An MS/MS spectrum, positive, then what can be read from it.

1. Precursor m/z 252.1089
{"peakList": [[136.061, 100.0, "C5H6N5+"], [137.046, 33.7, "C5H5N4O+"], [120.080, 20.5, "C8H10N+"], [136.926, 20.0], [225.153, 19.0], [89.058, 17.1], [118.060, 16.1, "C3H8N3O2+"], [226.954, 15.6], [228.950, 15.6], [183.922, 14.6], [162.901, 13.7], [148.063, 13.2], [163.033, 13.2], [184.939, 13.2], [187.892, 13.2], [151.977, 12.2], [181.896, 11.7], [170.970, 5.4]]}
Assignment: Ion C10H14N5O3+, likely [M+H]+ of C10H13N5O3; structure open. Estimated probability 0.88. It comes off at 47 s.

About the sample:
Organism: Mus musculus
MS platform: maXis
Preparation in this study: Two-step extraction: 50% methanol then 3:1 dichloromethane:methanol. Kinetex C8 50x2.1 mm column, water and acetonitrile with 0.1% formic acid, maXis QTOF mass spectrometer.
Health: uninfected control
Material: heart tissue
Data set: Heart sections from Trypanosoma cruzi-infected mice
